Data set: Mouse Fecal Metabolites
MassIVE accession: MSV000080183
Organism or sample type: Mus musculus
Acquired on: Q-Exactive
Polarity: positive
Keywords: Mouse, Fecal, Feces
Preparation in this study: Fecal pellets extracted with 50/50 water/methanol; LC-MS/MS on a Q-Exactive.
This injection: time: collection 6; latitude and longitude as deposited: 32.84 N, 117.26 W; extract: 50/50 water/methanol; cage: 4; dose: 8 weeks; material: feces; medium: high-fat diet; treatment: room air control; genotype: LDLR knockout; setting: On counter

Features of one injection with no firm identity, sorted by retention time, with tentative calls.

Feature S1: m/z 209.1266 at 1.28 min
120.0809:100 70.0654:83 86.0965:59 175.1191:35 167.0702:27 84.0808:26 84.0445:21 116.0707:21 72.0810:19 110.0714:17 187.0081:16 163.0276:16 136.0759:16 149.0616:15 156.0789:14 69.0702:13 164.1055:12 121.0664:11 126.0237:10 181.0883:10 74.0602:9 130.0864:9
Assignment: Tentative composition C11H17N2O2+. The call may need more than this one scan. Estimated probability 0.66.
Annotated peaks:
  69.0702 C5H9+
  70.0654 C4H8N+
  72.0810 C4H10N+
  74.0602 C3H8NO+
  84.0445 C4H6NO+
  84.0808 C5H10N+
  86.0965 C5H12N+
  116.0707 C5H10NO2+
  120.0809 C8H10N+
  130.0864 C6H12NO2+
  136.0759 C8H10NO+

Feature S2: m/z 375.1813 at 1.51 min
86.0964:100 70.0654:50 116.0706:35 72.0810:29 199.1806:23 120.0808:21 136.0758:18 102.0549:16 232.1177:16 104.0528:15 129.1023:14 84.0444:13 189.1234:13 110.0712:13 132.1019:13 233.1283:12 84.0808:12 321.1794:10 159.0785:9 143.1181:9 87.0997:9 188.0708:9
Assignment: Small ions: 120.0808 C8H10N+, 116.0706 C5H10NO2+, 102.0549 C4H8NO2+, 86.0964 C5H12N+, 84.0808 C5H10N+, 84.0444 C4H6NO+, 72.0810 C4H10N+, 70.0654 C4H8N+. Commonly read as 120.0808 (phenylalanine immonium), 86.0964 (leucine or isoleucine immonium), 70.0654 (proline immonium), though other structures fit. Formula: undetermined. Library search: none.

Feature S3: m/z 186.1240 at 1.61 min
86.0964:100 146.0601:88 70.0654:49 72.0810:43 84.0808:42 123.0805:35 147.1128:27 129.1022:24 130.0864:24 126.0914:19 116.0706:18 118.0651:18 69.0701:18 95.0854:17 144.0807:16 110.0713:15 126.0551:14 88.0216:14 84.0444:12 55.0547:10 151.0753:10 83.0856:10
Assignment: Tentative composition C8H16N3O2+. Estimated probability 0.53.
Annotated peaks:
  55.0547 C4H7+
  69.0701 C5H9+
  70.0654 C4H8N+
  72.0810 C4H10N+
  83.0856 C6H11+
  84.0444 C4H6NO+
  84.0808 C5H10N+
  86.0964 C5H12N+
  95.0854 C7H11+
  110.0713 C5H8N3+
  116.0706 C5H10NO2+
  126.0551 C6H8NO2+
  126.0914 C7H12NO+
  129.1022 C6H13N2O+
  130.0864 C6H12NO2+
  147.1128 C6H15N2O2+

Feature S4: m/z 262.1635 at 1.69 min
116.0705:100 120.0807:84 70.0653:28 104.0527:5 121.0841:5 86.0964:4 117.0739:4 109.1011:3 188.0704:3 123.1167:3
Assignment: Tentative composition C12H24NO5+. This scan alone may not settle the call. Estimated probability 0.84.
Annotated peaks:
  70.0653 C4H8N+
  116.0705 C5H10NO2+
  120.0807 C8H10N+

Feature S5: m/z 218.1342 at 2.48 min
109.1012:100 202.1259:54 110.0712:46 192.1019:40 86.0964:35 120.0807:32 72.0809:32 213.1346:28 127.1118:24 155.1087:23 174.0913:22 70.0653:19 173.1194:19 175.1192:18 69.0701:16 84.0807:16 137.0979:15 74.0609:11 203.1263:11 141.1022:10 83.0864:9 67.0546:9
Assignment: Small ions: 83.0864 C6H11+, 74.0609 C3H8NO+, 72.0809 C4H10N+, 70.0653 C4H8N+, 69.0701 C5H9+, 67.0546 C5H7+. Commonly read as 70.0653 (proline immonium), though other structures fit. Formula: undetermined. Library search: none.

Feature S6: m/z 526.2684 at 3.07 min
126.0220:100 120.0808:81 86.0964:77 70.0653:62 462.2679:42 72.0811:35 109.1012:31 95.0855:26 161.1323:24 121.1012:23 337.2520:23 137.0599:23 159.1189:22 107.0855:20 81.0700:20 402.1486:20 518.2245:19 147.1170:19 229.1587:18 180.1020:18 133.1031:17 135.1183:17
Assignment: Small ions: 161.1323 C12H17+, 147.1170 C11H15+, 121.1012 C9H13+, 120.0808 C8H10N+, 109.1012 C8H13+, 107.0855 C8H11+, 95.0855 C7H11+, 86.0964 C5H12N+, 81.0700 C6H9+, 72.0811 C4H10N+, 70.0653 C4H8N+. Commonly read as 120.0808 (phenylalanine immonium), 86.0964 (leucine or isoleucine immonium), 70.0653 (proline immonium), though other structures fit. Formula: undetermined. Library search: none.

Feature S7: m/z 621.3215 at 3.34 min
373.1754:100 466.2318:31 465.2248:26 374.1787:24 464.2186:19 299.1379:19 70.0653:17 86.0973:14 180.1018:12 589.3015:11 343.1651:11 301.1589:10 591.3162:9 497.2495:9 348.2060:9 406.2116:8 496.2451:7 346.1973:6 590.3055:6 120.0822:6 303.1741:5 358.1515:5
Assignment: Small ions: 86.0973 C5H12N+, 70.0653 C4H8N+. Commonly read as 70.0653 (proline immonium), though other structures fit. Formula: undetermined. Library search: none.

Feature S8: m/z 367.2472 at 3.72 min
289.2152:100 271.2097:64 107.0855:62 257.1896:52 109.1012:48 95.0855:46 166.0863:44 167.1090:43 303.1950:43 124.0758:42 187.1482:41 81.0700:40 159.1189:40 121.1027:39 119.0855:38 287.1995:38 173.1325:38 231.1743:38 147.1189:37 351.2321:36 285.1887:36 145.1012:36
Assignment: Ion C21H35O5+, likely [M+H]+ of C21H34O5; structure open. Estimated probability 0.84.
Annotated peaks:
  81.0700 C6H9+
  95.0855 C7H11+
  107.0855 C8H11+
  109.1012 C8H13+
  119.0855 C9H11+
  145.1012 C11H13+
  173.1325 C13H17+
  187.1482 C14H19+
  231.1743 C16H23O+
  257.1896 C18H25O+
  287.1995 C19H27O2+
  289.2152 C19H29O2+
  303.1950 C19H27O3+
Chance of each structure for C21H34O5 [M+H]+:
  Cortolone, CC12CCC(O)CC1CCC1C2C(=O)CC2(C)C1CCC2(O)C(O)CO 0.22
  CC12CCC(O)CC1CCC1C2C(O)CC2(C)C1CCC2(O)C(=O)CO 0.10
  not listed 0.68

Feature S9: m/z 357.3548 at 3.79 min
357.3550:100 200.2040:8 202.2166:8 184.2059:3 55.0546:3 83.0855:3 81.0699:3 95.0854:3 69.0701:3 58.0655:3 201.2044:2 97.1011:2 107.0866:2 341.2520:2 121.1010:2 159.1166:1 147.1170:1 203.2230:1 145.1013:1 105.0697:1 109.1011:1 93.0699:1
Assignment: Tentative composition C22H46NO2+. The selected precursor is its M+1 isotope peak. Estimated probability 0.61.

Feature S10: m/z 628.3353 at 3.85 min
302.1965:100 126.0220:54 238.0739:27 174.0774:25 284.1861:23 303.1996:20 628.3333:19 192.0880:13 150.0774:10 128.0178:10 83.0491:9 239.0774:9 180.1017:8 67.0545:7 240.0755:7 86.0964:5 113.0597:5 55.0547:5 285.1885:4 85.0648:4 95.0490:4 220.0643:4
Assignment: Small ions: 86.0964 C5H12N+, 67.0545 C5H7+. Formula: undetermined. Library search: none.

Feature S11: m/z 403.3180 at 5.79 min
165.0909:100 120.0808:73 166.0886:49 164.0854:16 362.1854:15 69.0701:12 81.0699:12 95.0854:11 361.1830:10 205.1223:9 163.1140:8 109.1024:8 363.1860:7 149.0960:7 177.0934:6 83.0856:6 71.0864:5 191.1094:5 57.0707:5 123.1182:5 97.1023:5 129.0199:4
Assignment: Small ions: 120.0808 C8H10N+, 95.0854 C7H11+, 83.0856 C6H11+, 81.0699 C6H9+, 71.0864 C5H11+, 69.0701 C5H9+. Commonly read as 120.0808 (phenylalanine immonium), though other structures fit. Formula: undetermined. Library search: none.

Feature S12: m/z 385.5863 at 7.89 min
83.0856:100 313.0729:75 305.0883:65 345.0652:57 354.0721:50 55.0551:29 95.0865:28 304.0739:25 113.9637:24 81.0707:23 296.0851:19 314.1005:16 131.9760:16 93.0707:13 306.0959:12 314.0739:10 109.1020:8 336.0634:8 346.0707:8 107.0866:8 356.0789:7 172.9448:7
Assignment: Small ions: 109.1020 C8H13+, 107.0866 C8H11+, 95.0865 C7H11+, 93.0707 C7H9+, 83.0856 C6H11+, 81.0707 C6H9+, 55.0551 C4H7+. Formula: undetermined. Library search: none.

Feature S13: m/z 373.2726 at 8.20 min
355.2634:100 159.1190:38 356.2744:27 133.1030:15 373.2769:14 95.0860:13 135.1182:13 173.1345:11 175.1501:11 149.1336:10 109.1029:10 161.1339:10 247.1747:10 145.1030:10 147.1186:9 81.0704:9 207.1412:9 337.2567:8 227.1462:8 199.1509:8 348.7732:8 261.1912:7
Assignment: Composition C24H37O3+; not identified further.

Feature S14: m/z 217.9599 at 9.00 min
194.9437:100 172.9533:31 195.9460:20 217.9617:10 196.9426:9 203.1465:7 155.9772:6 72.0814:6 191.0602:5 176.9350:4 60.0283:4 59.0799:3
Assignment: Likely inorganic or metal-containing ion. Estimated probability 0.80.
